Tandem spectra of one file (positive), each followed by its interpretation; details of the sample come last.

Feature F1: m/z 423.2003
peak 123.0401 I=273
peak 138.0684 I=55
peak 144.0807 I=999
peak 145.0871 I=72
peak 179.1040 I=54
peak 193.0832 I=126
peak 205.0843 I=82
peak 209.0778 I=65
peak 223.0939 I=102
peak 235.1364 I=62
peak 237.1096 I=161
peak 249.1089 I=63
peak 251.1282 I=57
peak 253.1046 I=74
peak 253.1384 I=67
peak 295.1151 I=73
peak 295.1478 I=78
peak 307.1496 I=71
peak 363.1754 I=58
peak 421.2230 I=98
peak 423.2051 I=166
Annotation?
Best ion formula, uncertain: C20H32NaO8+. This scan alone may not settle the call. Some main peaks are unassigned, so the spectrum may be mixed. Eluted at 573 s.

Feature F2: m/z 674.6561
peak 84.0812 I=29 [C5H10N+]
peak 115.0846 I=20
peak 123.0422 I=34
peak 137.0536 I=17
peak 153.0543 I=22
peak 163.0734 I=15
peak 165.0851 I=13
peak 169.0437 I=16
peak 179.0696 I=20
peak 181.0840 I=36
peak 193.0857 I=21
peak 195.0973 I=16
peak 223.0934 I=16
peak 235.1302 I=19
peak 251.1249 I=13
peak 253.1007 I=12
peak 253.1452 I=14
peak 255.1231 I=19
peak 283.1192 I=12
peak 322.3111 I=406 [C21H40NO+]
peak 323.1482 I=14
peak 323.3142 I=145
peak 324.3129 I=18
peak 336.3262 I=42 [C22H42NO+]
peak 346.3145 I=16
peak 355.1738 I=21
peak 369.1845 I=14
peak 393.3842 I=21 [C25H49N2O+]
peak 394.3855 I=17
peak 409.1870 I=18
peak 409.3445 I=17
peak 410.4159 I=12
peak 411.3210 I=21
peak 657.6376 I=24
peak 658.6254 I=17 [C42H80N3O2+ (CH4 lost)]
peak 674.6559 I=999 [C43H84N3O2+ (precursor)]
Identity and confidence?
Best ion formula, uncertain: C43H84N3O2+. Eluted at 594 s.
Chance of each structure for C43H83N3O2 [M+H]+: CCCCCCCCC=CCCCCCCCC(=O)NCCCCNCCCNC(=O)CCCCCCCC=CCCCCCCCC 40%; CCCCCCCCC=CCCCCCCCC(=O)NCCCN(C)CCCNC(=O)CCCCCCCC=CCCCCCCCC 13%; none of these 47%

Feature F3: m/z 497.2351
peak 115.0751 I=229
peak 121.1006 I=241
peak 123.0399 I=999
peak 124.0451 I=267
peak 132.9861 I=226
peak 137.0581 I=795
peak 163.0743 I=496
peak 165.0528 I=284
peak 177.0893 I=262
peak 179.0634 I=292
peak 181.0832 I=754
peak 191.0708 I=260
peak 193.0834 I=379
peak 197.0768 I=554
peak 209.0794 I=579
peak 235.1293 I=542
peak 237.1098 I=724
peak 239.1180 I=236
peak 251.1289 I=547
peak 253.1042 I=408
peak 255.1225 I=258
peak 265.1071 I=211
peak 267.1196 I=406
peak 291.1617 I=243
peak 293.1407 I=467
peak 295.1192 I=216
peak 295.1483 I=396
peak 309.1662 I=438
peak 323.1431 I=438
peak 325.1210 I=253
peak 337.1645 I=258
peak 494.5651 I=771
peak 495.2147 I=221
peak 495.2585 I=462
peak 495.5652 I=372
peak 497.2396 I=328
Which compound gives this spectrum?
Small ions: 121.1006 C9H13+, 115.0751 C6H11O2+. Eluted at 601 s.

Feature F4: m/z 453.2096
peak 121.0609 I=369
peak 123.0402 I=868
peak 125.0206 I=289 [C4H6NaO3+]
peak 135.0433 I=310 [C8H7O2+]
peak 137.0555 I=606
peak 144.0807 I=289
peak 163.0772 I=313
peak 165.0501 I=317
peak 179.0671 I=493 [C8H12NaO3+]
peak 179.1044 I=289 [C9H16NaO2+]
peak 181.0845 I=444
peak 191.0628 I=403
peak 191.1048 I=307
peak 193.0831 I=603 [C9H14NaO3+]
peak 205.0799 I=410
peak 207.0989 I=458 [C10H16NaO3+]
peak 209.0781 I=879 [C9H14NaO4+]
peak 221.1198 I=282
peak 235.0935 I=479 [C11H16NaO4+]
peak 237.1118 I=517 [C13H17O4+]
peak 239.0947 I=413
peak 251.0908 I=313 [C13H15O5+]
peak 251.1249 I=586 [C12H20NaO4+]
peak 267.1215 I=999 [C14H19O5+]
peak 271.1133 I=265 [C11H20NaO6+]
peak 279.1546 I=317 [C14H24NaO4+]
peak 293.1360 I=376 [C14H22NaO5+]
peak 309.1678 I=282
peak 325.1620 I=313 [C15H26NaO6+]
peak 450.2823 I=286
peak 451.1940 I=307
peak 451.2240 I=358
peak 451.2737 I=506
What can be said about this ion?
Likely formula C21H34O9 ([M+Na]+, ion C21H34NaO9+). This scan alone may not settle the call. Eluted at 607 s.

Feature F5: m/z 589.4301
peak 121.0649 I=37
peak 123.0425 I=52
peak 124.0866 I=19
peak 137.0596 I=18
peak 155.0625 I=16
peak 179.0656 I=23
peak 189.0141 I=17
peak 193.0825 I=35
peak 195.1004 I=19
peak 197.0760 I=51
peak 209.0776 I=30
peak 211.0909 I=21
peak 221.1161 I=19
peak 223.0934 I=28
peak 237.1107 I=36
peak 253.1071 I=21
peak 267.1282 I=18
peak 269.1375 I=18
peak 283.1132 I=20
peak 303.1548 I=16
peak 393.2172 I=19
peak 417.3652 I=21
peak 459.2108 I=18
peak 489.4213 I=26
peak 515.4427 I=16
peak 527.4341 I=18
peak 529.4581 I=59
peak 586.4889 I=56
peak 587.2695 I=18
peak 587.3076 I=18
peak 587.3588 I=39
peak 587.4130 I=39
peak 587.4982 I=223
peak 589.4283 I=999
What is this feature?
Small ions: 124.0866 C6H10N3+, 121.0649 C8H9O+. Eluted at 613 s.

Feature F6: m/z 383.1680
peak 121.0635 I=425 [C8H9O+]
peak 123.0408 I=999 [C5H8NaO2+]
peak 123.0799 I=205 [C8H11O+]
peak 135.0795 I=271 [C9H11O+]
peak 137.0560 I=503 [C6H10NaO2+]
peak 138.0607 I=271
peak 177.0878 I=264 [C9H14NaO2+]
peak 179.0687 I=332
peak 181.0849 I=667 [C10H13O3+]
peak 183.0637 I=371
peak 193.0860 I=254 [C11H13O3+]
peak 195.1000 I=340
peak 209.0777 I=528 [C9H14NaO4+]
peak 223.0952 I=393 [C12H15O4+]
peak 237.1097 I=291 [C11H18NaO4+]
peak 251.1235 I=235 [C12H20NaO4+]
peak 255.1216 I=337 [C13H19O5+]
peak 281.1263 I=190
peak 365.1594 I=190
peak 381.1869 I=315
peak 381.2214 I=190
peak 383.1720 I=298
Which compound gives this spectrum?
Likely formula C17H28O8 ([M+Na]+, ion C17H28NaO8+). Eluted at 617 s.

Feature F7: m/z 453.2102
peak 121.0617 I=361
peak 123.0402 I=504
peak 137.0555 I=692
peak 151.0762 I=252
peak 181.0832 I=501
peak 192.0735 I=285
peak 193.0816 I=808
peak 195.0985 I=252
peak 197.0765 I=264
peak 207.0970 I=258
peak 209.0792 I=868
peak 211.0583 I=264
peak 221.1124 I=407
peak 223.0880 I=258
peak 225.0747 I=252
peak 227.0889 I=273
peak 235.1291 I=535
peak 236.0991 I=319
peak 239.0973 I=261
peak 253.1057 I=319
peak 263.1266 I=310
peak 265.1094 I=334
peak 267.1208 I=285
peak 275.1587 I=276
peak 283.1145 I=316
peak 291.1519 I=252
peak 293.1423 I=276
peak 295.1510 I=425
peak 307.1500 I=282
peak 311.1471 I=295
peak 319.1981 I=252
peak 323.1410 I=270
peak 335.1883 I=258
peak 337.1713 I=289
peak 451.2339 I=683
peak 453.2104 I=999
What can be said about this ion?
Best ion formula, uncertain: C21H34NaO9+. This scan alone may not settle the call. Eluted at 618 s.

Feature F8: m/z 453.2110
peak 121.0616 I=425 [C6H10NaO+]
peak 123.0433 I=690 [C7H7O2+]
peak 123.0791 I=293 [C8H11O+]
peak 137.0581 I=262
peak 163.0831 I=319
peak 164.0790 I=300
peak 165.0506 I=290
peak 179.0692 I=256 [C10H11O3+]
peak 181.0833 I=524 [C8H14NaO3+]
peak 191.0677 I=250 [C9H12NaO3+]
peak 194.0811 I=262
peak 197.0777 I=244 [C8H14NaO4+]
peak 209.0809 I=999 [C11H13O4+]
peak 210.0820 I=293
peak 221.1155 I=752
peak 223.0914 I=418
peak 235.1330 I=328 [C14H19O3+]
peak 237.1091 I=409 [C11H18NaO4+]
peak 249.1112 I=347 [C14H17O4+]
peak 251.0883 I=343 [C11H16NaO5+]
peak 261.1481 I=287 [C16H21O3+]
peak 265.1102 I=325
peak 267.1126 I=347
peak 279.1183 I=378 [C13H20NaO5+]
peak 283.1107 I=262
peak 293.1372 I=325 [C16H21O5+]
peak 295.1537 I=465 [C16H23O5+]
peak 323.1439 I=384
peak 325.1661 I=790
peak 393.1916 I=250 [C21H29O7+ (H5NaO2 lost)]
peak 451.1980 I=362
peak 451.2303 I=337
peak 451.2719 I=500
peak 453.2097 I=371 [C21H34NaO9+ (precursor)]
What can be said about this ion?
Likely formula C21H34O9 ([M+Na]+, ion C21H34NaO9+). This scan alone may not settle the call. Eluted at 621 s.

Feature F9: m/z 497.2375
peak 121.0621 I=372 [C6H10NaO+]
peak 123.0407 I=999 [C5H8NaO2+]
peak 123.0826 I=403
peak 125.0195 I=300
peak 137.0561 I=542 [C6H10NaO2+]
peak 164.0815 I=340
peak 165.0540 I=206 [C9H9O3+]
peak 177.0906 I=264 [C11H13O2+]
peak 179.0693 I=549 [C10H11O3+]
peak 179.1037 I=217 [C9H16NaO2+]
peak 181.0834 I=484 [C8H14NaO3+]
peak 195.0983 I=388 [C9H16NaO3+]
peak 197.0790 I=235
peak 207.1023 I=309
peak 209.0800 I=432 [C11H13O4+]
peak 211.0929 I=211 [C9H16NaO4+]
peak 223.0926 I=246 [C10H16NaO4+]
peak 237.1103 I=710 [C11H18NaO4+]
peak 247.1223 I=233
peak 251.0916 I=318 [C13H15O5+]
peak 251.1226 I=580
peak 253.1053 I=860
peak 253.1458 I=403
peak 255.1214 I=233 [C13H19O5+]
peak 265.1433 I=354 [C15H21O4+]
peak 267.1188 I=233 [C12H20NaO5+]
peak 283.1174 I=224 [C14H19O6+]
peak 293.1374 I=220 [C16H21O5+]
peak 293.1656 I=269
peak 295.1497 I=381 [C14H24NaO5+]
peak 307.1540 I=479 [C17H23O5+]
peak 349.1498 I=204 [C15H25O9+]
peak 351.1790 I=202 [C19H27O6+]
peak 365.1963 I=354 [C20H29O6+]
peak 494.5673 I=322
peak 495.2606 I=650
Best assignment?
Best ion formula, uncertain: C23H38NaO10+. This scan alone may not settle the call. Eluted at 622 s.

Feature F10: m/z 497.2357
peak 123.0415 I=999 [C5H8NaO2+]
peak 137.0585 I=284 [C8H9O2+]
peak 151.0715 I=198
peak 153.0549 I=239 [C8H9O3+]
peak 163.0731 I=245 [C8H12NaO2+]
peak 164.0774 I=229
peak 177.0865 I=171
peak 179.0676 I=159 [C8H12NaO3+]
peak 179.1014 I=183
peak 181.0831 I=613 [C8H14NaO3+]
peak 183.0603 I=185
peak 193.0813 I=281
peak 195.0971 I=481
peak 197.0776 I=196 [C8H14NaO4+]
peak 209.0779 I=511 [C9H14NaO4+]
peak 217.0836 I=186 [C11H14NaO3+]
peak 223.0956 I=344 [C12H15O4+]
peak 237.1096 I=391 [C11H18NaO4+]
peak 239.1233 I=198
peak 249.1861 I=169
peak 251.0902 I=208 [C13H15O5+]
peak 251.1256 I=245 [C12H20NaO4+]
peak 251.1623 I=213
peak 253.1064 I=273 [C13H17O5+]
peak 255.1235 I=181
peak 263.1263 I=207 [C15H19O4+]
peak 267.1174 I=217 [C21H15+]
peak 295.1190 I=212
peak 295.1555 I=279
peak 307.1479 I=240
peak 309.1688 I=247 [C17H25O5+]
peak 323.1492 I=230 [C17H23O6+]
peak 381.1763 I=174 [C16H29O10+]
peak 494.5633 I=295
peak 495.3080 I=198
peak 497.2321 I=252 [C23H38NaO10+ (precursor)]
What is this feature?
Best ion formula, uncertain: C23H38NaO10+. Eluted at 629 s.

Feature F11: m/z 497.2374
peak 121.0633 I=199
peak 123.0411 I=999 [C5H8NaO2+]
peak 124.0452 I=178
peak 137.0596 I=369 [C8H9O2+]
peak 163.0703 I=320
peak 165.0528 I=183 [C7H10NaO3+]
peak 177.0874 I=406 [C9H14NaO2+]
peak 179.0682 I=291 [C8H12NaO3+]
peak 181.0817 I=632
peak 195.0988 I=346 [C9H16NaO3+]
peak 197.0774 I=264 [C8H14NaO4+]
peak 205.0506 I=171
peak 205.0843 I=216
peak 209.0793 I=338 [C11H13O4+]
peak 211.0954 I=219 [C11H15O4+]
peak 219.0961 I=176
peak 221.1154 I=182 [C11H18NaO3+]
peak 223.0941 I=386 [C10H16NaO4+]
peak 235.1275 I=209
peak 237.1084 I=682 [C11H18NaO4+]
peak 249.1063 I=168
peak 251.1283 I=437 [C14H19O4+]
peak 253.1039 I=320 [C11H18NaO5+]
peak 253.1445 I=212
peak 255.1203 I=374 [C11H20NaO5+]
peak 263.1199 I=200
peak 267.1217 I=207 [C14H19O5+]
peak 268.1228 I=207
peak 293.1375 I=233 [C16H21O5+]
peak 295.1212 I=264
peak 295.1534 I=218 [C16H23O5+]
peak 297.1366 I=235
peak 309.1336 I=207 [C16H21O6+]
peak 351.1764 I=216 [C17H28NaO6+]
peak 494.5683 I=168
peak 495.2584 I=355
What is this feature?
Best ion formula, uncertain: C23H38NaO10+. Eluted at 635 s.

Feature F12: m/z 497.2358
peak 121.0610 I=380
peak 123.0413 I=999 [C5H8NaO2+]
peak 137.0572 I=559 [C6H10NaO2+]
peak 138.0621 I=209
peak 167.0657 I=204
peak 177.0895 I=292
peak 181.0853 I=689 [C10H13O3+]
peak 183.0636 I=194
peak 193.0845 I=582 [C11H13O3+]
peak 193.1208 I=189
peak 195.1013 I=523 [C11H15O3+]
peak 197.0761 I=209
peak 207.0962 I=220
peak 209.0801 I=360 [C11H13O4+]
peak 211.0910 I=220
peak 221.1119 I=171
peak 223.0936 I=311 [C10H16NaO4+]
peak 233.1144 I=246 [C12H18NaO3+]
peak 235.1316 I=295 [C14H19O3+]
peak 237.1100 I=474 [C11H18NaO4+]
peak 249.1118 I=178 [C14H17O4+]
peak 251.1190 I=371
peak 253.1042 I=248 [C11H18NaO5+]
peak 253.1415 I=205 [C12H22NaO4+]
peak 255.1162 I=241 [C20H15+]
peak 265.1054 I=223 [C14H17O5+]
peak 267.1182 I=437
peak 279.1596 I=171 [C16H23O4+]
peak 295.1187 I=279
peak 307.1551 I=171
peak 311.1457 I=178 [C14H24NaO6+]
peak 323.1444 I=228 [C15H24NaO6+]
peak 369.1915 I=231 [C19H29O7+]
peak 435.2743 I=222
peak 494.5676 I=170
peak 495.2646 I=328
What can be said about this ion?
Best ion formula, uncertain: C23H38NaO10+. Eluted at 637 s.

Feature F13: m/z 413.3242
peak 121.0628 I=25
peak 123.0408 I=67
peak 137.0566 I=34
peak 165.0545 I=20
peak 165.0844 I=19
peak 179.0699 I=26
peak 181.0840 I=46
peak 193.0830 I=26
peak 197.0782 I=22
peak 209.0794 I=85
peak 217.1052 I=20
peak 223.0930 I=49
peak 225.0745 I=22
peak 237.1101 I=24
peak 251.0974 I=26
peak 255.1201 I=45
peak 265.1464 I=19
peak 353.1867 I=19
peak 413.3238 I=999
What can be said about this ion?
Candidate ion formulas, none certain: C22H46NaO5+, score 0.09. Eluted at 645 s.

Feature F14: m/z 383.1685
peak 80.9480 I=138
peak 121.0623 I=579 [C6H10NaO+]
peak 123.0414 I=999 [C5H8NaO2+]
peak 125.0224 I=147 [C6H5O3+]
peak 137.0568 I=516 [C6H10NaO2+]
peak 179.0690 I=241 [C10H11O3+]
peak 181.0849 I=236 [C10H13O3+]
peak 183.0650 I=164 [C9H11O4+]
peak 193.0849 I=311 [C11H13O3+]
peak 195.0971 I=169
peak 197.0774 I=217 [C8H14NaO4+]
peak 209.0786 I=668 [C9H14NaO4+]
peak 223.0936 I=210 [C10H16NaO4+]
peak 237.1109 I=282 [C13H17O4+]
peak 239.0924 I=179
peak 251.1253 I=133 [C12H20NaO4+]
peak 253.1382 I=159
peak 255.1202 I=384 [C11H20NaO5+]
peak 323.1416 I=174
peak 381.1599 I=130
peak 381.1884 I=261
Identity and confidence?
Likely formula C17H28O8 ([M+Na]+, ion C17H28NaO8+). Eluted at 651 s.

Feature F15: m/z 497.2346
peak 121.0616 I=257 [C6H10NaO+]
peak 123.0403 I=999
peak 137.0563 I=327 [C6H10NaO2+]
peak 179.0703 I=352 [C10H11O3+]
peak 179.1018 I=294
peak 181.0844 I=677
peak 193.0839 I=380 [C9H14NaO3+]
peak 195.0637 I=175 [C10H11O4+]
peak 195.0993 I=450 [C9H16NaO3+]
peak 197.0778 I=240 [C8H14NaO4+]
peak 209.0789 I=638 [C9H14NaO4+]
peak 209.1160 I=171 [C12H17O3+]
peak 211.0958 I=190 [C11H15O4+]
peak 221.1161 I=288 [C13H17O3+]
peak 223.0959 I=275 [C12H15O4+]
peak 233.1084 I=197
peak 235.1312 I=194 [C14H19O3+]
peak 237.1091 I=350 [C11H18NaO4+]
peak 239.1268 I=190 [C13H19O4+]
peak 249.1108 I=177 [C14H17O4+]
peak 251.0889 I=266 [C11H16NaO5+]
peak 251.1244 I=199 [C12H20NaO4+]
peak 253.1049 I=275 [C11H18NaO5+]
peak 254.1435 I=171
peak 267.1196 I=281 [C12H20NaO5+]
peak 293.1350 I=240 [C14H22NaO5+]
peak 293.1782 I=206
peak 309.1297 I=294 [C14H22NaO6+]
peak 309.1683 I=253 [C17H25O5+]
peak 351.1810 I=260 [C19H27O6+]
peak 353.1976 I=186
peak 367.1360 I=225 [C16H24NaO8+]
peak 367.1700 I=223 [C17H28NaO7+]
peak 369.1842 I=214
peak 494.5659 I=182
peak 495.2600 I=467
What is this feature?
Likely formula C23H38O10 ([M+Na]+, ion C23H38NaO10+). This scan alone may not settle the call. Eluted at 653 s.

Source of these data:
Acquired on: maXis
Sample: method: LC-MS/MS positive mode, maXis Q-ToF; run type: standard; material: synthetic N-acyl amide mixture from C18:1 fatty acid
Dataset: Synthetic mixtures of acyl amides
Repository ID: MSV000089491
